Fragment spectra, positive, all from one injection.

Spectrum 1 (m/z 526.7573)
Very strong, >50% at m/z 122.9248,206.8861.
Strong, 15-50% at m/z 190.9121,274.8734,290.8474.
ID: Likely inorganic or metal-containing ion. Confidence 0.80. Eluted at 1.8 min.

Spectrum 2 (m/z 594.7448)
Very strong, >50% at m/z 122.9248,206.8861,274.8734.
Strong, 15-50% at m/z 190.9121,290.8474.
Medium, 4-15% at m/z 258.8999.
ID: Likely inorganic or metal-containing ion. Confidence 0.80. Eluted at 1.8 min.

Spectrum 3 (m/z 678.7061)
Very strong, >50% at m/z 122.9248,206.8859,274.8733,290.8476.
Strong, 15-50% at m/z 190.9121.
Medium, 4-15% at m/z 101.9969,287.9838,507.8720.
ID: Likely inorganic or metal-containing ion. Confidence 0.80. Eluted at 1.8 min.

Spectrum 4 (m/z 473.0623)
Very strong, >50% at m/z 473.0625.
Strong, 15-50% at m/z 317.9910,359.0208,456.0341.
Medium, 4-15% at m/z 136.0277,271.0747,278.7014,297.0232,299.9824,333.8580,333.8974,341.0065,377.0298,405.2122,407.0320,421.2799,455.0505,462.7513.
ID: Losses from the precursor: H2O to 455.0505. Ranked ion formulas (unconfirmed): C19H18N2NaO9S+ (68% of fragment height); C16H19N4O9P2+ (68% of fragment height). Eluted at 1.8 min.

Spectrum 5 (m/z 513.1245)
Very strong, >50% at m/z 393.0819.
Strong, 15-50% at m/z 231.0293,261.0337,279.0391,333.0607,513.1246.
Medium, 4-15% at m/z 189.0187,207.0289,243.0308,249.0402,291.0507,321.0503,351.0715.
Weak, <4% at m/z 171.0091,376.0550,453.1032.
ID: Losses from the precursor: C6H10O5 to 351.0715, C6H12O6 to 333.0607, C12H20O10 to 189.0187. Ranked ion formulas (unconfirmed): C23H21N4O10+ (97% of fragment height). Eluted at 1.8 min.

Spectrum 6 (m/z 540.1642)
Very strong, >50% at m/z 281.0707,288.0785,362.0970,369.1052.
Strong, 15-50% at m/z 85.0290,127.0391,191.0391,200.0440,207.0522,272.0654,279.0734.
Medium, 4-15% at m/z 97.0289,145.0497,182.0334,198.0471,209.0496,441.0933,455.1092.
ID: Small ions: 127.0391 C6H7O3+, 85.0290 C4H5O2+. Eluted at 1.9 min.

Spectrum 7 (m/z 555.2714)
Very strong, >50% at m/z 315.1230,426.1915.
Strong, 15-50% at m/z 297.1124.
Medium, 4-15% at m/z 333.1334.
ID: Ranked ion formulas (unconfirmed): C30H39N2O8+ (83% of fragment height). Eluted at 1.9 min.

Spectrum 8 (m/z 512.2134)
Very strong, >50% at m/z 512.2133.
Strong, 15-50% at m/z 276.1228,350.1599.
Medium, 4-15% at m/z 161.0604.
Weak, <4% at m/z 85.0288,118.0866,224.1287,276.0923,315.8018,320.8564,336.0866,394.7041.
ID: Losses from the precursor: C6H10O5 to 350.1599. Ranked ion formulas (unconfirmed): C24H34NO11+ (71% of fragment height). Under C24H34NO11+: main product ions: 350.1599 C18H24NO6+, 276.1228 C15H18NO4+. Eluted at 1.9 min.

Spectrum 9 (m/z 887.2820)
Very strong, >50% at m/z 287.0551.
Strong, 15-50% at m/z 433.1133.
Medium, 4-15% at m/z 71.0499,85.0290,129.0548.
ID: Main product ions: 433.1133 C21H21O10+, 287.0551 C15H11O6+, 129.0548 C6H9O3+, 85.0290 C4H5O2+. Tentatively Astrasikokioside I, CC1OC(OCC2OC(Oc3c(-c4ccc(O)cc4)oc4cc(OC5OC(C)C(O)C(O)C5O)cc(O)c4c3=O)C(OC3OC(C)C(O)C(O)C3O)C(O)C2O)C(O)C(O)C1O or a related isomer (C39H50O23, [M+H]+). Likely class: Flavonoids. Confidence 0.53. Eluted at 1.9 min.
Candidates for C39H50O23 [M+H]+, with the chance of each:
  Astrasikokioside I, CC1OC(OCC2OC(Oc3c(-c4ccc(O)cc4)oc4cc(OC5OC(C)C(O)C(O)C5O)cc(O)c4c3=O)C(OC3OC(C)C(O)C(O)C3O)C(O)C2O)C(O)C(O)C1O (0.27)
  Kaempferol 3-isorhamninoside-7-rhamnoside, CC1OC(Oc2cc(O)c3c(=O)c(OC4OC(COC5OC(C)C(OC6OC(C)C(O)C(O)C6O)C(O)C5O)C(O)C(O)C4O)c(-c4ccc(O)cc4)oc3c2)C(O)C(O)C1O (0.07)
  CC1OC(Oc2cc(O)c3c(=O)c(OC4OC(COC5OC(C)C(O)C(O)C5OC5OC(C)C(O)C(O)C5O)C(O)C(O)C4O)c(-c4ccc(O)cc4)oc3c2)C(O)C(O)C1O (0.04)
  something else (0.62)

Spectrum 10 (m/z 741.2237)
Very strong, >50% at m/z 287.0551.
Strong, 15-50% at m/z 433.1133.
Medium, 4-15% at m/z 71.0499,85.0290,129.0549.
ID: Tentatively CC1OC(Oc2c(-c3ccc(O)cc3)oc3cc(OC4OC(CO)C(O)C(O)C4OC4OC(C)C(O)C(O)C4O)cc(O)c3c2=O)C(O)C(O)C1O or a related isomer (C33H40O19, [M+H]+). Likely class: Flavonoids. Confidence 0.53. Eluted at 2.0 min.
Candidates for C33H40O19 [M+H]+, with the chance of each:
  Kaempferol-3-Glucoside-2''-Rhamnoside-7-Rhamnoside, CC1OC(Oc2cc(O)c3c(=O)c(OC4OC(CO)C(O)C(O)C4OC4OC(C)C(O)C(O)C4O)c(-c4ccc(O)cc4)oc3c2)C(O)C(O)C1O (0.16)
  CC1OC(Oc2cc(O)c3c(=O)c(OC4OC(C)C(O)C(O)C4OC4OC(CO)C(O)C(O)C4O)c(-c4ccc(O)cc4)oc3c2)C(O)C(O)C1O (0.10)
  CC1OC(Oc2c(-c3ccc(O)cc3)oc3cc(OC4OC(CO)C(O)C(O)C4OC4OC(C)C(O)C(O)C4O)cc(O)c3c2=O)C(O)C(O)C1O (0.09)
  CC1OC(Oc2cc(O)c3c(=O)c(OC4OC(C)C(OC5OC(CO)C(O)C(O)C5O)C(O)C4O)c(-c4ccc(O)cc4)oc3c2)C(O)C(O)C1O (0.08)
  something else (0.57)

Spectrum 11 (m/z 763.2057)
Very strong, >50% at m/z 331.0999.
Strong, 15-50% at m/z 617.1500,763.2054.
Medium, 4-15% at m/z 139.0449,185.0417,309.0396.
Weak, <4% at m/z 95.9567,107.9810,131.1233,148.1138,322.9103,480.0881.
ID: Losses from the precursor: C6H10O4 to 617.1500. Fragment formulas: 331.0999 C12H20NaO9+, 309.0396 C17H9O6+, 185.0417 C6H10NaO5+. Tentatively CC1OC(Oc2c(-c3ccc(O)cc3)oc3cc(OC4OC(CO)C(O)C(O)C4OC4OC(C)C(O)C(O)C4O)cc(O)c3c2=O)C(O)C(O)C1O or a related isomer (C33H40O19, [M+Na]+). Confidence 0.53. Eluted at 2.0 min.
Candidates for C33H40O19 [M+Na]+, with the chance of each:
  CC1OC(Oc2c(-c3ccc(O)cc3)oc3cc(OC4OC(CO)C(O)C(O)C4OC4OC(C)C(O)C(O)C4O)cc(O)c3c2=O)C(O)C(O)C1O (0.16)
  Kaempferol-3-Glucoside-2''-Rhamnoside-7-Rhamnoside, CC1OC(Oc2cc(O)c3c(=O)c(OC4OC(CO)C(O)C(O)C4OC4OC(C)C(O)C(O)C4O)c(-c4ccc(O)cc4)oc3c2)C(O)C(O)C1O (0.16)
  Kaempferol-3-O-robinoside-7-O-rhamnoside, CC1OC(OCC2OC(Oc3c(-c4ccc(O)cc4)oc4cc(OC5OC(C)C(O)C(O)C5O)cc(O)c4c3=O)C(O)C(O)C2O)C(O)C(O)C1O (0.16)
  something else (0.52)

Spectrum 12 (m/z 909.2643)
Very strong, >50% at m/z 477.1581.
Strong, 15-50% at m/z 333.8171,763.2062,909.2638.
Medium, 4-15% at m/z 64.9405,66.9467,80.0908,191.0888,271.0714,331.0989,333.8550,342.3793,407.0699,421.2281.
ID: Losses from the precursor: C6H10O4 to 763.2062. Tentatively Astrasikokioside I, CC1OC(OCC2OC(Oc3c(-c4ccc(O)cc4)oc4cc(OC5OC(C)C(O)C(O)C5O)cc(O)c4c3=O)C(OC3OC(C)C(O)C(O)C3O)C(O)C2O)C(O)C(O)C1O or a related isomer (C39H50O23, [M+Na]+). Likely class: Flavonoids. This ion alone may not settle the call. Confidence 0.52. Eluted at 2.0 min.

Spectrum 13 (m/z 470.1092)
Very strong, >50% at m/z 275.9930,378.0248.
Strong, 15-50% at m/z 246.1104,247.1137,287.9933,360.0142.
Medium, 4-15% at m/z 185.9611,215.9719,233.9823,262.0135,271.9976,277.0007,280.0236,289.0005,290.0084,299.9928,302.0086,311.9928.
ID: Likely iron adduct ion: FeC16H30O12+. Confidence 0.70. Eluted at 2.3 min.

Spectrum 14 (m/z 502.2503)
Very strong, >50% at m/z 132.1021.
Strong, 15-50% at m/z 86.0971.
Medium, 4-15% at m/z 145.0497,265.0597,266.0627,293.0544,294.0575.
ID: Small ions: 132.1021 C6H14NO2+, 86.0971 C5H12N+. Commonly read as 86.0971 (leucine or isoleucine immonium), though other structures fit. Eluted at 2.3 min.

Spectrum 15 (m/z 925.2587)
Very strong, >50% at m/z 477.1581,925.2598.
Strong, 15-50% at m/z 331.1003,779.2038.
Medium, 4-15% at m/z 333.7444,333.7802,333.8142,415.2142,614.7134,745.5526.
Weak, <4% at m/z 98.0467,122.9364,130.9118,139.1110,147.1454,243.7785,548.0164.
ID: Losses from the precursor: C6H10O4 to 779.2038. Tentatively CC1OC(OCC2OC(OC3C(Oc4c(-c5ccc(O)cc5)oc5cc(OC6OC(C)C(O)C(O)C6O)cc(O)c5c4=O)OC(CO)C(O)C3O)C(O)C(O)C2O)C(O)C(O)C1O or a related isomer (C39H50O24, [M+Na]+). Likely class: Flavonoids. A better scan would help confirm this. Confidence 0.51. Eluted at 3.5 min.

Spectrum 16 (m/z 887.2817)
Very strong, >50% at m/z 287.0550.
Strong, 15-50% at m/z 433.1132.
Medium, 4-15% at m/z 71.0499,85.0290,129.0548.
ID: Assigned ions: 433.1132 C21H21O10+, 287.0550 C15H11O6+, 129.0548 C6H9O3+, 85.0290 C4H5O2+, 71.0499 C4H7O+. Tentatively Astrasikokioside I, CC1OC(OCC2OC(Oc3c(-c4ccc(O)cc4)oc4cc(OC5OC(C)C(O)C(O)C5O)cc(O)c4c3=O)C(OC3OC(C)C(O)C(O)C3O)C(O)C2O)C(O)C(O)C1O or a related isomer (C39H50O23, [M+H]+). Likely class: Flavonoids. Confidence 0.53. Eluted at 3.6 min.
Candidates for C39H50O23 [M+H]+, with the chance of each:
  Astrasikokioside I, CC1OC(OCC2OC(Oc3c(-c4ccc(O)cc4)oc4cc(OC5OC(C)C(O)C(O)C5O)cc(O)c4c3=O)C(OC3OC(C)C(O)C(O)C3O)C(O)C2O)C(O)C(O)C1O (0.27)
  Kaempferol 3-isorhamninoside-7-rhamnoside, CC1OC(Oc2cc(O)c3c(=O)c(OC4OC(COC5OC(C)C(OC6OC(C)C(O)C(O)C6O)C(O)C5O)C(O)C(O)C4O)c(-c4ccc(O)cc4)oc3c2)C(O)C(O)C1O (0.07)
  CC1OC(Oc2cc(O)c3c(=O)c(OC4OC(COC5OC(C)C(O)C(O)C5OC5OC(C)C(O)C(O)C5O)C(O)C(O)C4O)c(-c4ccc(O)cc4)oc3c2)C(O)C(O)C1O (0.04)
  something else (0.62)

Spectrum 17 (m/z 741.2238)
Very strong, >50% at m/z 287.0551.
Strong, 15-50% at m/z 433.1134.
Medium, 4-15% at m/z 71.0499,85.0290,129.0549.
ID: Fragment formulas: 433.1134 C21H21O10+, 287.0551 C15H11O6+, 129.0549 C6H9O3+, 85.0290 C4H5O2+, 71.0499 C4H7O+. Tentatively CC1OC(Oc2c(-c3ccc(O)cc3)oc3cc(OC4OC(CO)C(O)C(O)C4OC4OC(C)C(O)C(O)C4O)cc(O)c3c2=O)C(O)C(O)C1O or a related isomer (C33H40O19, [M+H]+). Likely class: Flavonoids. Confidence 0.53. Eluted at 3.6 min.
Candidates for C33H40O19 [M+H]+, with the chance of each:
  Kaempferol-3-Glucoside-2''-Rhamnoside-7-Rhamnoside, CC1OC(Oc2cc(O)c3c(=O)c(OC4OC(CO)C(O)C(O)C4OC4OC(C)C(O)C(O)C4O)c(-c4ccc(O)cc4)oc3c2)C(O)C(O)C1O (0.16)
  CC1OC(Oc2cc(O)c3c(=O)c(OC4OC(C)C(O)C(O)C4OC4OC(CO)C(O)C(O)C4O)c(-c4ccc(O)cc4)oc3c2)C(O)C(O)C1O (0.10)
  CC1OC(Oc2c(-c3ccc(O)cc3)oc3cc(OC4OC(CO)C(O)C(O)C4OC4OC(C)C(O)C(O)C4O)cc(O)c3c2=O)C(O)C(O)C1O (0.09)
  CC1OC(Oc2cc(O)c3c(=O)c(OC4OC(C)C(OC5OC(CO)C(O)C(O)C5O)C(O)C4O)c(-c4ccc(O)cc4)oc3c2)C(O)C(O)C1O (0.08)
  something else (0.57)

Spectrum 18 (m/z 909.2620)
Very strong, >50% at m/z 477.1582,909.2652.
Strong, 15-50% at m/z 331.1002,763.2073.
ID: Losses from the precursor: C6H10O4 to 763.2073. Main product ions: 477.1582 C18H30NaO13+, 331.1002 C12H20NaO9+. Tentatively Kaempferol 3-isorhamninoside-7-rhamnoside, CC1OC(Oc2cc(O)c3c(=O)c(OC4OC(COC5OC(C)C(OC6OC(C)C(O)C(O)C6O)C(O)C5O)C(O)C(O)C4O)c(-c4ccc(O)cc4)oc3c2)C(O)C(O)C1O or a related isomer (C39H50O23, [M+Na]+). Likely class: Flavonoids. Confidence 0.52. Eluted at 3.7 min.
Candidates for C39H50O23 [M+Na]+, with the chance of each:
  Astrasikokioside I, CC1OC(OCC2OC(Oc3c(-c4ccc(O)cc4)oc4cc(OC5OC(C)C(O)C(O)C5O)cc(O)c4c3=O)C(OC3OC(C)C(O)C(O)C3O)C(O)C2O)C(O)C(O)C1O (0.12)
  Kaempferol 3-isorhamninoside-7-rhamnoside, CC1OC(Oc2cc(O)c3c(=O)c(OC4OC(COC5OC(C)C(OC6OC(C)C(O)C(O)C6O)C(O)C5O)C(O)C(O)C4O)c(-c4ccc(O)cc4)oc3c2)C(O)C(O)C1O (0.04)
  something else (0.84)

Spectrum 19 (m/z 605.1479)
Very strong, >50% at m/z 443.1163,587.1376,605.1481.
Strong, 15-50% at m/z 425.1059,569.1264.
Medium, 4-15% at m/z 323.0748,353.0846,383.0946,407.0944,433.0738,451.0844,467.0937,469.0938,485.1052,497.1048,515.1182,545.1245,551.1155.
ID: Losses from the precursor: H2O to 587.1376, 2 H2O to 569.1264, 3 H2O to 551.1155. Main product ions: 587.1376 C26H28NaO14+, 497.1048 C23H22NaO11+, 485.1052 C22H22NaO11+, 451.0844 C18H20NaO12+, 443.1163 C17H24NaO12+, 425.1059 C17H22NaO11+. Tentatively O=C(CC(=O)c1c(O)c(C2OCC(O)C(O)C2O)c(O)c(C2OC(CO)C(O)C(O)C2O)c1O)c1ccc(O)cc1 or a related isomer (C26H30O15, [M+Na]+). Confidence 0.51. Eluted at 3.7 min.
Candidates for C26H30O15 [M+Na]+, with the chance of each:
  O=C(CC(=O)c1c(O)c(C2OCC(O)C(O)C2O)c(O)c(C2OC(CO)C(O)C(O)C2O)c1O)c1ccc(O)cc1 (0.37)
  something else (0.63)

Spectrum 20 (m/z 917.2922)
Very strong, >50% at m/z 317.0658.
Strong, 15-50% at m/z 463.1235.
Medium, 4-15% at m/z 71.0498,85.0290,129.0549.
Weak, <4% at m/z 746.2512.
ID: Fragments: 463.1235 C22H23O11+, 317.0658 C16H13O7+, 129.0549 C6H9O3+, 85.0290 C4H5O2+, 71.0498 C4H7O+. Tentatively COc1cc(-c2oc3cc(OC4OC(C)C(O)C(O)C4O)cc(O)c3c(=O)c2OC2OC(COC3OC(C)C(O)C(O)C3O)C(O)C(O)C2OC2OC(C)C(O)C(O)C2O)ccc1O or a related isomer (C40H52O24, [M+H]+). Likely class: Flavonoids. Confidence 0.53. Eluted at 3.7 min.

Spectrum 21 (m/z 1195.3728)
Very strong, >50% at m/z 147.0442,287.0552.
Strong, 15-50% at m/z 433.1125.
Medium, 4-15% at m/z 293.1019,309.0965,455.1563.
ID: Peaks explained: 455.1563 C21H27O11+, 433.1125 C21H21O10+, 287.0552 C15H11O6+, 147.0442 C9H7O2+. Tentatively CC1OC(Oc2cc(O)c3c(=O)c(OC4OC(COC5OC(C)C(OC(=O)C=Cc6ccc(O)cc6)C(OC6OC(CO)C(O)C(O)C6O)C5O)C(O)C(O)C4OC4OC(C)C(O)C(O)C4O)c(-c4ccc(O)cc4)oc3c2)C(O)C(O)C1O or a related isomer (C54H66O30, [M+H]+). Likely class: Flavonoids. Confidence 0.51. Eluted at 3.8 min.
Candidates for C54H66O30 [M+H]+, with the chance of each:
  CC1OC(Oc2cc(O)c3c(=O)c(OC4OC(COC5OC(C)C(OC(=O)C=Cc6ccc(O)cc6)C(OC6OC(CO)C(O)C(O)C6O)C5O)C(O)C(O)C4OC4OC(C)C(O)C(O)C4O)c(-c4ccc(O)cc4)oc3c2)C(O)C(O)C1O (0.30)
  something else (0.70)

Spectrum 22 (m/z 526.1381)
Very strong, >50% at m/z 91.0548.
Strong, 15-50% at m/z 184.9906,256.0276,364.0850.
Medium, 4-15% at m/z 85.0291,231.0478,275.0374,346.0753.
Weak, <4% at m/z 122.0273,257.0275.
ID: Losses from the precursor: C6H10O5 to 364.0850. Small ions: 91.0548 C7H7+, 85.0291 C4H5O2+. Commonly read as 91.0548 (benzyl or tropylium), though other structures fit. Ranked ion formulas (unconfirmed): C23H28NO11S+ (98% of fragment height). Eluted at 3.9 min.

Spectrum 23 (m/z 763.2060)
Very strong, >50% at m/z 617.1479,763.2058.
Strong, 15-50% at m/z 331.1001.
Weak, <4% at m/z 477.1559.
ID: Losses from the precursor: C6H10O4 to 617.1479. Tentatively CC1OC(Oc2c(-c3ccc(O)cc3)oc3cc(OC4OC(CO)C(O)C(O)C4OC4OC(C)C(O)C(O)C4O)cc(O)c3c2=O)C(O)C(O)C1O or a related isomer (C33H40O19, [M+Na]+). Likely class: Flavonoids. Confidence 0.52. Eluted at 4.0 min.
Candidates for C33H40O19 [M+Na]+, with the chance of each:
  CC1OC(Oc2c(-c3ccc(O)cc3)oc3cc(OC4OC(CO)C(O)C(O)C4OC4OC(C)C(O)C(O)C4O)cc(O)c3c2=O)C(O)C(O)C1O (0.29)
  Kaempferol-3-Glucoside-2''-Rhamnoside-7-Rhamnoside, CC1OC(Oc2cc(O)c3c(=O)c(OC4OC(CO)C(O)C(O)C4OC4OC(C)C(O)C(O)C4O)c(-c4ccc(O)cc4)oc3c2)C(O)C(O)C1O (0.23)
  Kaempferol-3-O-robinoside-7-O-rhamnoside, CC1OC(OCC2OC(Oc3c(-c4ccc(O)cc4)oc4cc(OC5OC(C)C(O)C(O)C5O)cc(O)c4c3=O)C(O)C(O)C2O)C(O)C(O)C1O (0.19)
  something else (0.29)

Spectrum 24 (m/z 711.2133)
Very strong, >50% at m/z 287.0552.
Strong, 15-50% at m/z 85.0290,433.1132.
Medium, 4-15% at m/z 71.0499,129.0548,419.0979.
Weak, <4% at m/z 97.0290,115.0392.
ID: Peaks explained: 433.1132 C21H21O10+, 419.0979 C20H19O10+, 287.0552 C15H11O6+, 129.0548 C6H9O3+, 85.0290 C4H5O2+, 71.0499 C4H7O+. Likely formula C32H38O18 ([M+H]+, ion C32H39O18+). Confidence 0.99. Eluted at 4.1 min.
Candidates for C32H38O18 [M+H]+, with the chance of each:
  hermannioside B, CC1OC(Oc2cc(O)c3c(=O)c(OC4OCC(O)C(O)C4OC4OC(C)C(O)C(O)C4O)c(-c4ccc(O)cc4)oc3c2)C(O)C(O)C1O (0.14)
  something else (0.86)

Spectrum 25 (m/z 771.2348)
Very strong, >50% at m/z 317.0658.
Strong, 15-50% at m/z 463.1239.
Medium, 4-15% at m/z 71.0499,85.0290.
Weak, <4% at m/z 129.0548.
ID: Peaks explained: 463.1239 C22H23O11+, 317.0658 C16H13O7+, 85.0290 C4H5O2+, 71.0499 C4H7O+. Tentatively COc1cc(-c2oc3cc(OC4OC(COC5OC(C)C(O)C(O)C5O)C(O)C(O)C4O)cc(O)c3c(=O)c2OC2OC(C)C(O)C(O)C2O)ccc1O or a related isomer (C34H42O20, [M+H]+). Likely class: Flavonoids. Confidence 0.52. Eluted at 4.1 min.

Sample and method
Organism or sample type: Melilotus officinalis
Acquired on: Orbitrap Fusion
Sample: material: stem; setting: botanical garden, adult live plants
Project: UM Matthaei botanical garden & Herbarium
Tags: Plant peptides
Accession: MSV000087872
